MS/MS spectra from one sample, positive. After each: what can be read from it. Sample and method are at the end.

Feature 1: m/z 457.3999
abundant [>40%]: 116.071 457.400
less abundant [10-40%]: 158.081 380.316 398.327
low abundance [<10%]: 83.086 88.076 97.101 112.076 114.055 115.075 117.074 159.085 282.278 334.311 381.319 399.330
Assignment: Losses from the precursor: C3H9N to 398.327. Small ions: 158.081 C7H12NO3+, 116.071 C5H10NO2+, 112.076 C6H10NO+, 88.076 C4H10NO+. Ranked ion formulas (unconfirmed): C26H53N2O4+ (score 0.24, explains 80%). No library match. RT = 5.1 min

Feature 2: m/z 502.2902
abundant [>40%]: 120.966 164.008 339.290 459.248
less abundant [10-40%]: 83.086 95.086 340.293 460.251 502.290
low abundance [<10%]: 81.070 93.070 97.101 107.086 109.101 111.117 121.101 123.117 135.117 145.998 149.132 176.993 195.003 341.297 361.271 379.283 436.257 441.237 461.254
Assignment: Ion formula C23H46NNaO7P+; adduct and structure open. Class: Glycerophospholipids. RT = 5.1 min.
Annotated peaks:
- 81.070 = C6H9+
- 83.086 = C6H11+
- 95.086 = C7H11+
- 97.101 = C7H13+
- 109.101 = C8H13+
- 121.101 = C9H13+
- 135.117 = C10H15+
- 145.998 = C2H6NNaO3P+
- 164.008 = C2H8NNaO4P+
- 195.003 = C3H9NaO6P+
- 339.290 = C21H39O3+
- 361.271 = C21H38NaO3+
- 441.237 = C21H39NaO6P+ loss of C2H7NO
- 459.248 = C21H41NaO7P+ loss of C2H5N
- 502.290 = precursor

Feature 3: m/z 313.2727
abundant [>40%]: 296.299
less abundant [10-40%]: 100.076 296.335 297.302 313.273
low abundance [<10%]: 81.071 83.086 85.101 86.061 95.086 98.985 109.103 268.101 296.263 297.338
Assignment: Tentative composition C19H37O3+. A better scan would help confirm this. Much of the strong signal is not assigned to this ion. RT = 5.1 min

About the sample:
Source: Zea mays with Bacillus subtilis
Instrument: Q-Exactive
Preparation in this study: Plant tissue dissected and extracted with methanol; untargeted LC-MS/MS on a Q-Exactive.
Extract: methanol
Material: corn plant tissue
Treatment: Bacillus subtilis inoculation
Dataset: Corn-Bacillus Interaction V
Keywords: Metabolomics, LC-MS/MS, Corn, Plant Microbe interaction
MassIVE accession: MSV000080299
